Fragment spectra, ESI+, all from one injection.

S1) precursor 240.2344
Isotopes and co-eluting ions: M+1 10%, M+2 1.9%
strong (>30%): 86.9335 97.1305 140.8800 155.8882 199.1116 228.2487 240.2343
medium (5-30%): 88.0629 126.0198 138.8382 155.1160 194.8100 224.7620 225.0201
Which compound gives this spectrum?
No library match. No formula scored well. RT = 632 s Energy setting: 15.

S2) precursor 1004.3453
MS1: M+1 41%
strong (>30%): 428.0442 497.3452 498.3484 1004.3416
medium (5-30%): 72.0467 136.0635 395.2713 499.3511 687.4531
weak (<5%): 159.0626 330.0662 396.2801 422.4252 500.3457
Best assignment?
Ion C37H65N7O17P3S+, likely [M+H]+ of C37H64N7O17P3S; structure open. A better scan would help confirm this. (p = 0.89). RT = 632 s Energy setting: 15.
Ranked candidates for C37H64N7O17P3S [M+H]+: hexadecenoyl-CoA, CCCCCCC=CCCCCCCCC(=O)SCCNC(=O)CCNC(=O)C(O)C(C)(C)COP(=O)(O)OP(=O)(O)OCC1OC(n2cnc3c(N)ncnc32)C(O)C1OP(=O)(O)O, p=15% | not listed, p=85%

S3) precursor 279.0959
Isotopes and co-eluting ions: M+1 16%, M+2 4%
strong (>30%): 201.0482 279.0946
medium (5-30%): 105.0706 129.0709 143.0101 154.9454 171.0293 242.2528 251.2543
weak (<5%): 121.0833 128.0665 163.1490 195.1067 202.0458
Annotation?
The ion is C18H16OP+. A better scan would help confirm this. RT = 633 s Energy setting: 15.

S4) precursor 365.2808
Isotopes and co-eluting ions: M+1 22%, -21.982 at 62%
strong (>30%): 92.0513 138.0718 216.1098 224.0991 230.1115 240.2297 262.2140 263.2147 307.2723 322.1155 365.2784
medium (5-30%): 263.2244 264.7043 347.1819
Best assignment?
The ion is C19H38N2NaO3+. A better scan would help confirm this. Some main peaks are unassigned, so the spectrum may be mixed. RT = 633 s Energy setting: 15.

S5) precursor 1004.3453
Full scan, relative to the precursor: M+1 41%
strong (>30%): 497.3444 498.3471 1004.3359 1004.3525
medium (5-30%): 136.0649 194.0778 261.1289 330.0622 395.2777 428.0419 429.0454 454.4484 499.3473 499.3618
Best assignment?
Ion C37H65N7O17P3S+, likely [M+H]+ of C37H64N7O17P3S; structure open. A better scan would help confirm this. (p = 0.89). RT = 633 s Energy setting: 15.
Ranked candidates for C37H64N7O17P3S [M+H]+: hexadecenoyl-CoA, CCCCCCC=CCCCCCCCC(=O)SCCNC(=O)CCNC(=O)C(O)C(C)(C)COP(=O)(O)OP(=O)(O)OCC1OC(n2cnc3c(N)ncnc32)C(O)C1OP(=O)(O)O, p=15% | not listed, p=85%

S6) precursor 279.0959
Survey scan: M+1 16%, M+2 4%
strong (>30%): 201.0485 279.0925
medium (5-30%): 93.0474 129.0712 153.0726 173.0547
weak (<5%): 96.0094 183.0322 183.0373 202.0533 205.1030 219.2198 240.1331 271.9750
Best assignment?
Tentative composition C18H16OP+. A better scan would help confirm this. Some main peaks are unassigned, so the spectrum may be mixed. RT = 634 s Energy setting: 15.

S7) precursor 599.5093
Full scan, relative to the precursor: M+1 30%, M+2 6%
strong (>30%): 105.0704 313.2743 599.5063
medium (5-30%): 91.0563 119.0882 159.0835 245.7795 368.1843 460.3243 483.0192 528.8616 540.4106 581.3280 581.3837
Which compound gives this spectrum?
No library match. No formula scored well. RT = 634 s Energy setting: 15.

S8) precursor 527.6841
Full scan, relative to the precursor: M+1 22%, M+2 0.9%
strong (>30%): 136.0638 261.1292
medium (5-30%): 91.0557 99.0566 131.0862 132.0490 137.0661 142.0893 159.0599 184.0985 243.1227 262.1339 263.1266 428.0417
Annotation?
Reads as multiply charged ion. Another ion of the same compound would help confirm this. (p = 0.90). RT = 634 s Energy setting: 15.

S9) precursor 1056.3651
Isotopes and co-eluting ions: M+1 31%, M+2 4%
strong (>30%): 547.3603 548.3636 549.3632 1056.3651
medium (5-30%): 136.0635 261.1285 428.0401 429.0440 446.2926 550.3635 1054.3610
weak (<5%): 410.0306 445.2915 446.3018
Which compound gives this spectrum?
Tentative composition C41H69N7O17P3S+. Some main peaks are unassigned, so the spectrum may be mixed. RT = 635 s Energy setting: 15.

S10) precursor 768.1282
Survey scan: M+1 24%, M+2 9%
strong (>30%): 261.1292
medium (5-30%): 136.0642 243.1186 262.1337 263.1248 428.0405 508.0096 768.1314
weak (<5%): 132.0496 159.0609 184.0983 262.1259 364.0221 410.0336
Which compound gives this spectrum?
Ion C21H37N7O16P3S+, likely [M+H]+ of C21H36N7O16P3S; structure open. (p = 0.96). RT = 635 s Energy setting: 15.
Ranked candidates for C21H36N7O16P3S [M+H]+: Coenzyme a, CC(C)(COP(=O)(O)OP(=O)(O)OCC1OC(n2cnc3c(N)ncnc32)C(O)C1OP(=O)(O)O)C(O)C(=O)NCCC(=O)NCCS, p=30% | not listed, p=70%

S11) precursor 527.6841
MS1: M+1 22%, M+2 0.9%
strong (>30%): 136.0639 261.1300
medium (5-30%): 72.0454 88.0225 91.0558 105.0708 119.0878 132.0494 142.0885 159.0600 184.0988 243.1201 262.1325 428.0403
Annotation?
Reads as multiply charged ion. Another ion of the same compound would help confirm this. (p = 0.90). RT = 637 s Energy setting: 15.

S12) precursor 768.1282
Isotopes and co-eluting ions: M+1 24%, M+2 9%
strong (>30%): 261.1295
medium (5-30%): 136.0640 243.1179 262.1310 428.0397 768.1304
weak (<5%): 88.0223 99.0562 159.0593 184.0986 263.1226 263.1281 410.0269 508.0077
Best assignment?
Ion C21H37N7O16P3S+, likely [M+H]+ of C21H36N7O16P3S; structure open. (p = 0.98). RT = 637 s Energy setting: 15.
Ranked candidates for C21H36N7O16P3S [M+H]+: Coenzyme a, CC(C)(COP(=O)(O)OP(=O)(O)OCC1OC(n2cnc3c(N)ncnc32)C(O)C1OP(=O)(O)O)C(O)C(=O)NCCC(=O)NCCS, p=30% | not listed, p=70%

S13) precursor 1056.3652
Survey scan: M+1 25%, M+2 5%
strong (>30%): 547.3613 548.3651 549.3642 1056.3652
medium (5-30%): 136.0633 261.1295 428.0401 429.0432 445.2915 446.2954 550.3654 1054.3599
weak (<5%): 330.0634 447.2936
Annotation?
Tentative composition C41H69N7O17P3S+. Some main peaks are unassigned, so the spectrum may be mixed. RT = 638 s Energy setting: 15.

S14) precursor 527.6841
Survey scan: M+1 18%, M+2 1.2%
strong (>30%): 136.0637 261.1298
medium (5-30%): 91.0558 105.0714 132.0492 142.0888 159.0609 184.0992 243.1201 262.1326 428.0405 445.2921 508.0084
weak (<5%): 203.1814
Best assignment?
Reads as multiply charged ion. Another ion of the same compound would help confirm this. (p = 0.90). RT = 639 s Energy setting: 15.

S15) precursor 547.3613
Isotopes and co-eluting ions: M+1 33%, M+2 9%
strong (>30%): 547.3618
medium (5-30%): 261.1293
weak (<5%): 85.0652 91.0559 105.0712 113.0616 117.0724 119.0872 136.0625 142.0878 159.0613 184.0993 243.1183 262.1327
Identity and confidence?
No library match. No formula scored well. RT = 639 s Energy setting: 15.

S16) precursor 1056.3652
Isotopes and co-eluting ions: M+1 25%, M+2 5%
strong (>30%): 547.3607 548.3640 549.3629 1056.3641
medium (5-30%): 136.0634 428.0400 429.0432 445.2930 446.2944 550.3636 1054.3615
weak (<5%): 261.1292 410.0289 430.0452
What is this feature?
Tentative composition C41H69N7O17P3S+. Some main peaks are unassigned, so the spectrum may be mixed. RT = 639 s Energy setting: 15.

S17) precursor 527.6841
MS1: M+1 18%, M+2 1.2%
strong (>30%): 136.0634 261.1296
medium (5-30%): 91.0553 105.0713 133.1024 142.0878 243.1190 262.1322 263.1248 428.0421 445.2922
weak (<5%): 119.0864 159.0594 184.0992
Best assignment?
Reads as multiply charged ion. Another ion of the same compound would help confirm this. (p = 0.90). RT = 640 s Energy setting: 15.

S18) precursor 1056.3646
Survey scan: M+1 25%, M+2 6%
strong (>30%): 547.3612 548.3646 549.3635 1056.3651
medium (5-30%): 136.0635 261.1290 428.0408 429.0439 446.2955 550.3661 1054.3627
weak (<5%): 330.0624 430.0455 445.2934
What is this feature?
Tentative composition C41H69N7O17P3S+. Some main peaks are unassigned, so the spectrum may be mixed. RT = 640 s Energy setting: 15.

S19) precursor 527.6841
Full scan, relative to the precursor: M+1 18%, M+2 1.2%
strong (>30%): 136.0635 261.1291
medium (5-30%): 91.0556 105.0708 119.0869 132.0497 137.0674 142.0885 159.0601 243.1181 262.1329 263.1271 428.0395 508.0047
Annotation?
Reads as multiply charged ion. Another ion of the same compound would help confirm this. (p = 0.90). RT = 641 s Energy setting: 15.

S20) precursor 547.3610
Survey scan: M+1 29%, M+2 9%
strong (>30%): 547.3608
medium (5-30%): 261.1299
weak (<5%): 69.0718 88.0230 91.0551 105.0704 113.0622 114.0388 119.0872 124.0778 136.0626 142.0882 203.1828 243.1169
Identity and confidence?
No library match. No formula scored well. RT = 641 s Energy setting: 15.

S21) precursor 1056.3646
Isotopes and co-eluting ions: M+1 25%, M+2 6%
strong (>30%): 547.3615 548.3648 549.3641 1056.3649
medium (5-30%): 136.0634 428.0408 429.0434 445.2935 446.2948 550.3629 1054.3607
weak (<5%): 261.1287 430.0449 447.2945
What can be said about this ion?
Tentative composition C41H69N7O17P3S+. Some main peaks are unassigned, so the spectrum may be mixed. RT = 641 s Energy setting: 15.

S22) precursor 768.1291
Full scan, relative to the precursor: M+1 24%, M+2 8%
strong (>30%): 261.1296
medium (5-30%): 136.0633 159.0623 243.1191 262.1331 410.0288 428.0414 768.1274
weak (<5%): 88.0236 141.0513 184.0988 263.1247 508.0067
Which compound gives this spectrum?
Ion C21H37N7O16P3S+, likely [M+H]+ of C21H36N7O16P3S; structure open. (p = 0.98). RT = 641 s Energy setting: 15.
Ranked candidates for C21H36N7O16P3S [M+H]+: Coenzyme a, CC(C)(COP(=O)(O)OP(=O)(O)OCC1OC(n2cnc3c(N)ncnc32)C(O)C1OP(=O)(O)O)C(O)C(=O)NCCC(=O)NCCS, p=30% | not listed, p=70%

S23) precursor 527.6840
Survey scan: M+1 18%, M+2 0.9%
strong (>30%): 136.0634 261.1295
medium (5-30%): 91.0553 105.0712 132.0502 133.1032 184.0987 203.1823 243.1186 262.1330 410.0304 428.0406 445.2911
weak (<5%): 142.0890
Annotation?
Reads as multiply charged ion. Another ion of the same compound would help confirm this. (p = 0.90). RT = 642 s Energy setting: 15.

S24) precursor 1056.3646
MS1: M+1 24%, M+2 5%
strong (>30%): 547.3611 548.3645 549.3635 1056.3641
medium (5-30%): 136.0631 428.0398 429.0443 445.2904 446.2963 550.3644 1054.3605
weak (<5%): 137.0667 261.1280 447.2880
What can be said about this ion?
Tentative composition C41H69N7O17P3S+. Some main peaks are unassigned, so the spectrum may be mixed. RT = 642 s Energy setting: 15.

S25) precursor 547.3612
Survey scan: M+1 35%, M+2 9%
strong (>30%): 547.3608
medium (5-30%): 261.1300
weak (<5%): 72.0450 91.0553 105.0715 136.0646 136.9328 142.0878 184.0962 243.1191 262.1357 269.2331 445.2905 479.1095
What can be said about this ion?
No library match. No formula scored well. RT = 642 s Energy setting: 15.

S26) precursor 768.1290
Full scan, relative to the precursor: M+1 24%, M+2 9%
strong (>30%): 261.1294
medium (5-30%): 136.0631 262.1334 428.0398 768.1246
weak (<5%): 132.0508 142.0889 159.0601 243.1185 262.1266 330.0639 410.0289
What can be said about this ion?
[M+H]+ of C21H36N7O16P3S; best candidate, uncertain: Coenzyme a, CC(C)(COP(=O)(O)OP(=O)(O)OCC1OC(n2cnc3c(N)ncnc32)C(O)C1OP(=O)(O)O)C(O)C(=O)NCCC(=O)NCCS. (p = 0.51). RT = 642 s Energy setting: 15.
Ranked candidates for C21H36N7O16P3S [M+H]+: Coenzyme a, CC(C)(COP(=O)(O)OP(=O)(O)OCC1OC(n2cnc3c(N)ncnc32)C(O)C1OP(=O)(O)O)C(O)C(=O)NCCC(=O)NCCS, p=51% | not listed, p=49%

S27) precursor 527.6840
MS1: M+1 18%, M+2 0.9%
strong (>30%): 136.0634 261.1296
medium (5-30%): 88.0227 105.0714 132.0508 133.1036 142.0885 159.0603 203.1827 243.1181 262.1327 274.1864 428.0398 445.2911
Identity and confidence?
Reads as multiply charged ion. Another ion of the same compound would help confirm this. (p = 0.90). RT = 643 s Energy setting: 15.

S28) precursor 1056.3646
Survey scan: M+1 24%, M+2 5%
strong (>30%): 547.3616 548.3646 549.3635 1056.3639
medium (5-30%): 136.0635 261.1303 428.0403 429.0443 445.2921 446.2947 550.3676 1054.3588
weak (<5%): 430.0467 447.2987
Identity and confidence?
Tentative composition C41H69N7O17P3S+. Some main peaks are unassigned, so the spectrum may be mixed. RT = 643 s Energy setting: 15.

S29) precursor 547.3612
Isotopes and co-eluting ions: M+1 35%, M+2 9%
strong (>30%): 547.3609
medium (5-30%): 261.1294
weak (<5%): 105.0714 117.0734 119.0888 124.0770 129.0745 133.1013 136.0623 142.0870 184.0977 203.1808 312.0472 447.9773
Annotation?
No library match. No formula scored well. RT = 643 s Energy setting: 15.

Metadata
Acquired on: Waters SYNAPT G2-S
